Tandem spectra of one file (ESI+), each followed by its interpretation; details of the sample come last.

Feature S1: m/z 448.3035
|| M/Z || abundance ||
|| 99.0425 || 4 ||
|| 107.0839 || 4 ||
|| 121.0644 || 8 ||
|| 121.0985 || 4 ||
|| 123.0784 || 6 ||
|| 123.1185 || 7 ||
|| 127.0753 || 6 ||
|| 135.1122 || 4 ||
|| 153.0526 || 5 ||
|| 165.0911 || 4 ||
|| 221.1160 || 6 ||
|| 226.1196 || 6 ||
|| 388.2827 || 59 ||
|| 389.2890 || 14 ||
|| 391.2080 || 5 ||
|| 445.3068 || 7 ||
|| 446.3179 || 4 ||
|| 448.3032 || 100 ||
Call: Best ion formula, uncertain: C24H43NNaO5+. This scan alone may not settle the call. Confidence 0.77. RT = 294 s.
Fragment ions: 448.3032 C24H43NNaO5+ (precursor) | 221.1160 C13H17O3+ | 165.0911 C10H13O2+ | 153.0526 C6H10NaO3+ | 127.0753 C7H11O2+ | 123.0784 C6H12NaO+ | 121.0644 C8H9O+
Chance of each structure for C24H43NO5 [M+Na]+: N,O,O-Triacetylsphingosine, CCCCCCCCCCCCCC=CC(OC(C)=O)C(COC(C)=O)NC(C)=O: 0.29 | other: 0.71

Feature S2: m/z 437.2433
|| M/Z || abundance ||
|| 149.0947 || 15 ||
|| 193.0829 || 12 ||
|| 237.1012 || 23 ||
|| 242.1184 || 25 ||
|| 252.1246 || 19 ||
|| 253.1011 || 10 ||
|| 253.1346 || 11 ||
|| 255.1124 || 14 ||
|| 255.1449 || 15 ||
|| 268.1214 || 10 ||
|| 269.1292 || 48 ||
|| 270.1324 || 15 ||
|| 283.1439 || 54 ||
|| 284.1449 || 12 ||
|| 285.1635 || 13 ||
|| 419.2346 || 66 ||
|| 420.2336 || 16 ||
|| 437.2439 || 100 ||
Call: Unassigned. RT = 298 s

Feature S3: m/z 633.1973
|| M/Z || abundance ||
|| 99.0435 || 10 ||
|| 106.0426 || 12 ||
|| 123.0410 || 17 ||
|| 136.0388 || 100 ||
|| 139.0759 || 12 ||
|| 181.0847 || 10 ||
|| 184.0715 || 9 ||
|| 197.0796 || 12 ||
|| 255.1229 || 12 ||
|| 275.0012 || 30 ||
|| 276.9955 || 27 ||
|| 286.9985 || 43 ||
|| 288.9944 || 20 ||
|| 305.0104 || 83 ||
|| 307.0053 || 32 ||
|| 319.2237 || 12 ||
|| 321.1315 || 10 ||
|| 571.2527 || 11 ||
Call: Unassigned. RT = 300 s

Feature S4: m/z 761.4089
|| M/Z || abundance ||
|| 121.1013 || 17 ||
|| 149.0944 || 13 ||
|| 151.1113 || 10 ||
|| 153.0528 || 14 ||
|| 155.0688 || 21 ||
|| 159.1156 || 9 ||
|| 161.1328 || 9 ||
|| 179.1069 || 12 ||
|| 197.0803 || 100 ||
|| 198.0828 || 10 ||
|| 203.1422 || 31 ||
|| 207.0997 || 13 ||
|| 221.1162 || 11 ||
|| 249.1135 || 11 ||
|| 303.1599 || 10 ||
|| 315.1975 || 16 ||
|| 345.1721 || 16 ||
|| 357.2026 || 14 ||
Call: Low-mass fragments fit 161.1328 C12H17+, 159.1156 C12H15+, 151.1113 C10H15O+, 121.1013 C9H13+. RT = 303 s

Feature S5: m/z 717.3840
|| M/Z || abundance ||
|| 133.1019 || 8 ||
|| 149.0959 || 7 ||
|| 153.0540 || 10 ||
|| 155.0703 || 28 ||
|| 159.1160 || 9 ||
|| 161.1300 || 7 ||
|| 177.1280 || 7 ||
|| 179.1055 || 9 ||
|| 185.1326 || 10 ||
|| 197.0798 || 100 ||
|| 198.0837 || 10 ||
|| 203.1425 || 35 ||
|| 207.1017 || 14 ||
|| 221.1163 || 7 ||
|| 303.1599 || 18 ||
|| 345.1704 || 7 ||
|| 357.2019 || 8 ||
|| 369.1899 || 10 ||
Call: Low-mass fragments fit 159.1160 C12H15+, 155.0703 C8H11O3+, 149.0959 C10H13O+. RT = 314 s

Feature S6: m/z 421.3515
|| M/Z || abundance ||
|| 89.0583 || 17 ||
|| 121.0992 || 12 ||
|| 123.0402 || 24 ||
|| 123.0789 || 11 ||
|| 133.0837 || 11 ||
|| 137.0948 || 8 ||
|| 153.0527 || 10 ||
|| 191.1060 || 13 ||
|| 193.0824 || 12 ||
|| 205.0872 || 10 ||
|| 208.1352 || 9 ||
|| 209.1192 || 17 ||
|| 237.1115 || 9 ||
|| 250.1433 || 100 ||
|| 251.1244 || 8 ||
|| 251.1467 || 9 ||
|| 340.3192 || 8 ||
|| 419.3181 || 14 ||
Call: Unknown. RT = 344 s

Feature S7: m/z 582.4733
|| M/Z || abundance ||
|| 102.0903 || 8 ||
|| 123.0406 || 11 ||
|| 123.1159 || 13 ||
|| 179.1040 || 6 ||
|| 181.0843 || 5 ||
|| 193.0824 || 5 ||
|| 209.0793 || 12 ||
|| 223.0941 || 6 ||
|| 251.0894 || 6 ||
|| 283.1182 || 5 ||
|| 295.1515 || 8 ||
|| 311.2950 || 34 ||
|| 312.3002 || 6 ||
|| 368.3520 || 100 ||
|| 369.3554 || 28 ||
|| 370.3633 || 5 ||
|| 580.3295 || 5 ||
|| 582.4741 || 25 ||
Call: Best ion formula, uncertain: C34H64NO6+. Confidence 0.53. RT = 355 s.
Fragment ions: 582.4741 C34H64NO6+ (precursor) | 368.3520 C23H46NO2+ | 311.2950 C20H39O2+ | 295.1515 C16H23O5+ | 283.1182 C14H19O6+ | 251.0894 C13H15O5+ | 123.1159 C9H15+ | 102.0903 C5H12NO+

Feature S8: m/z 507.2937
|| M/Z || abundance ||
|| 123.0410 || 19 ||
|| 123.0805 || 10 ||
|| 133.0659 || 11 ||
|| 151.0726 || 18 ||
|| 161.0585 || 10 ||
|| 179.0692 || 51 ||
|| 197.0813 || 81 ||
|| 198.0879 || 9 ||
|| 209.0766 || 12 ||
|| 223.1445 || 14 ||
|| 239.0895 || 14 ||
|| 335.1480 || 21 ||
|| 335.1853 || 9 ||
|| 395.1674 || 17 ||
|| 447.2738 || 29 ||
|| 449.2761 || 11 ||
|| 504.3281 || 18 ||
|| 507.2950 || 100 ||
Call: Low-mass fragments fit 123.0805 C8H11O+. RT = 364 s

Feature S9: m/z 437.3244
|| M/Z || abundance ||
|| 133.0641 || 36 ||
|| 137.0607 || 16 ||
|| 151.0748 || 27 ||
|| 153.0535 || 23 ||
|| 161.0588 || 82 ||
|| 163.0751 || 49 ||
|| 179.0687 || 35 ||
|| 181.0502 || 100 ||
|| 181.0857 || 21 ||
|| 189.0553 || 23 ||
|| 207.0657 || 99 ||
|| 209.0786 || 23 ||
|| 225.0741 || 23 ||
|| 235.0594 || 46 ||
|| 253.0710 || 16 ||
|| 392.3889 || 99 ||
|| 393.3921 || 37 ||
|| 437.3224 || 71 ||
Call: No annotation. RT = 382 s

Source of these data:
MS platform: impact HD
Preparation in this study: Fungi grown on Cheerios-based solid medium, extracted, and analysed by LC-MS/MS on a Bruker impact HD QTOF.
Medium: Cheerios-based medium
Material: fungal culture extract
Run type: medium control
Title: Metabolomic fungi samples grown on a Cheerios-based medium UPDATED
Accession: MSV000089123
